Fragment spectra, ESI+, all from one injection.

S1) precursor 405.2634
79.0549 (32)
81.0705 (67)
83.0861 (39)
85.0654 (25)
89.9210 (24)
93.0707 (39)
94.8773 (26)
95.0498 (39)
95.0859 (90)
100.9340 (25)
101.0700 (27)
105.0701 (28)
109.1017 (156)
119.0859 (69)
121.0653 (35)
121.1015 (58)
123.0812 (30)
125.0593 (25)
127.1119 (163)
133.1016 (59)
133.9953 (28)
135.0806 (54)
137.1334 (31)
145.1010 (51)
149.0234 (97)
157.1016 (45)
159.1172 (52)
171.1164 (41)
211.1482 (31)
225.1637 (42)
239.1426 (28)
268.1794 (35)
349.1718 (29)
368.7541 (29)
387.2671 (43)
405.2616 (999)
Candidate ion formulas, none certain: C24H37O5+ (84% of fragment height). The first would be C24H36O5 as [M+H]+. Under C24H37O5+: fragment formulas: 225.1637 C17H21+, 211.1482 C16H19+, 171.1164 C13H15+, 159.1172 C12H15+, 157.1016 C12H13+, 149.0234 C8H5O3+, 145.1010 C11H13+, 137.1334 C10H17+, 135.0806 C9H11O+, 133.1016 C10H13+, 127.1119 C8H15O+, 125.0593 C7H9O2+, 123.0812 C8H11O+, 121.1015 C9H13+, 121.0653 C8H9O+, 119.0859 C9H11+, 109.1017 C8H13+, 105.0701 C8H9+, 95.0859 C7H11+, 95.0498 C6H7O+, 93.0707 C7H9+, 85.0654 C5H9O+, 83.0861 C6H11+, 81.0705 C6H9+, 79.0549 C6H7+. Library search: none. tR 660 s.

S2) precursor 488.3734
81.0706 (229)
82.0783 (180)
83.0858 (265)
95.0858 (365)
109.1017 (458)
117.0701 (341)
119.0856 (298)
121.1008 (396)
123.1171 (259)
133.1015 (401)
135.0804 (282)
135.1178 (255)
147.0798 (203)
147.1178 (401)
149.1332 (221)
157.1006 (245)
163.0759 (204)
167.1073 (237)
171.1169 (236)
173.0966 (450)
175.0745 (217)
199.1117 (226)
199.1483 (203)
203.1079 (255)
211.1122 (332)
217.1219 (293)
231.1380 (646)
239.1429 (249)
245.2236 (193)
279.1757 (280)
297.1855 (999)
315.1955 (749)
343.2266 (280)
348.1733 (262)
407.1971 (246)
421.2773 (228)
Fragments with one fitting formula: 171.1169 C13H15+, 167.1073 C10H15O2+, 149.1332 C11H17+, 135.0804 C9H11O+, 133.1015 C10H13+, 123.1171 C9H15+, 119.0856 C9H11+, 117.0701 C9H9+, 109.1017 C8H13+, 95.0858 C7H11+, 83.0858 C6H11+. Candidate ion formulas, none certain: C30H50NO4+ (65% of fragment height). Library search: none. tR 665 s.

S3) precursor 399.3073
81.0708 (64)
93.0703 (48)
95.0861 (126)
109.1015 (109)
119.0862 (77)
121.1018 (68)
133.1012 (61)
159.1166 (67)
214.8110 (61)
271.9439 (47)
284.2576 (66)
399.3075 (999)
Ion C21H44NaO5+, likely [M+Na]+ of C21H44O5; structure open. Likely class: Organooxygen compounds. Another ion of the same compound would help confirm this. tR 667 s.
Fragment ions: 399.3075: C21H44NaO5+ precursor; 159.1166: C12H15+; 133.1012: C10H13+; 121.1018: C9H13+; 119.0862: C9H11+; 109.1015: C8H13+; 95.0861: C7H11+; 93.0703: C7H9+; 81.0708: C6H9+

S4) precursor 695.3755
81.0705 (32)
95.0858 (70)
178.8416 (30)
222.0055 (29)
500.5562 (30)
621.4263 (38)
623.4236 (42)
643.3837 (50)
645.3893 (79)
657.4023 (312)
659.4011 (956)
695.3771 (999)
Losses from the precursor: HCl to 659.4011. Fragments with one fitting formula: 95.0858 C7H11+. No confident formula. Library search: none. tR 708 s.

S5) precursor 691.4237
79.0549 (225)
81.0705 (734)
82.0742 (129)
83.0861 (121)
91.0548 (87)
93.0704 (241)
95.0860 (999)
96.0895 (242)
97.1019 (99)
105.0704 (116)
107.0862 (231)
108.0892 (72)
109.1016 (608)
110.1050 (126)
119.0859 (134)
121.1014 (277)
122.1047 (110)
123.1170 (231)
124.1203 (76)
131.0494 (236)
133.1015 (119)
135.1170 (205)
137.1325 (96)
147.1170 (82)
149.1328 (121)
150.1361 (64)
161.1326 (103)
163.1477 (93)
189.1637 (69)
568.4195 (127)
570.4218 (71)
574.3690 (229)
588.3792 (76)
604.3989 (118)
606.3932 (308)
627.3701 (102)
Fragments with one fitting formula: 161.1326 C12H17+, 149.1328 C11H17+, 147.1170 C11H15+, 137.1325 C10H17+, 135.1170 C10H15+, 133.1015 C10H13+, 123.1170 C9H15+, 121.1014 C9H13+, 119.0859 C9H11+, 109.1016 C8H13+, 107.0862 C8H11+, 105.0704 C8H9+, 97.1019 C7H13+, 95.0860 C7H11+, 93.0704 C7H9+, 91.0548 C7H7+, 83.0861 C6H11+, 81.0705 C6H9+, 79.0549 C6H7+. No confident formula. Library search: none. tR 709 s.

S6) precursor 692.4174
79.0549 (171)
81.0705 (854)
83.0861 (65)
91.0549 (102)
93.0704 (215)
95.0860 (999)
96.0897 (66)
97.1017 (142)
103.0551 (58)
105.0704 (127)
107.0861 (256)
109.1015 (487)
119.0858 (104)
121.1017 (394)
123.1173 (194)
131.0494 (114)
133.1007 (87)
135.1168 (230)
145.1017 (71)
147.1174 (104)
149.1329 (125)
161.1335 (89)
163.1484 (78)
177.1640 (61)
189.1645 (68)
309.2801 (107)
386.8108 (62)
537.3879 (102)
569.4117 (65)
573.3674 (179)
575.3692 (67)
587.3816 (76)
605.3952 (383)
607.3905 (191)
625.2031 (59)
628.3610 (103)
Fragments with one fitting formula: 163.1484 C12H19+, 149.1329 C11H17+, 147.1174 C11H15+, 145.1017 C11H13+, 135.1168 C10H15+, 123.1173 C9H15+, 121.1017 C9H13+, 119.0858 C9H11+, 109.1015 C8H13+, 107.0861 C8H11+, 105.0704 C8H9+, 97.1017 C7H13+, 95.0860 C7H11+, 93.0704 C7H9+, 91.0549 C7H7+, 83.0861 C6H11+, 81.0705 C6H9+, 79.0549 C6H7+. No confident formula. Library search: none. tR 709 s.

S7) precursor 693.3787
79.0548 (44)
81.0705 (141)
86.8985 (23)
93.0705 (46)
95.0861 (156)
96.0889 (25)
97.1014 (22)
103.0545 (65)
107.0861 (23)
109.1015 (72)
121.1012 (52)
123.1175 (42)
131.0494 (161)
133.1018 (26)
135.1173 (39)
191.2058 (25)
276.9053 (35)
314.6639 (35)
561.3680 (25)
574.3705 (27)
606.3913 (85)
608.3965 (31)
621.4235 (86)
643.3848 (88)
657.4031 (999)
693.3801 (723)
Losses from the precursor: HCl to 657.4031. Fragments with one fitting formula: 121.1012 C9H13+, 109.1015 C8H13+, 103.0545 C8H7+, 95.0861 C7H11+, 81.0705 C6H9+. No confident formula. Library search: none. tR 710 s.

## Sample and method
Source given for the study: environmental samples
MS platform: Q Exactive
Sample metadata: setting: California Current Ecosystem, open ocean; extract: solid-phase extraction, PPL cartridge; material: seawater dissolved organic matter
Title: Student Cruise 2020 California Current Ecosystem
Keywords: DOM, Ocean, CCE
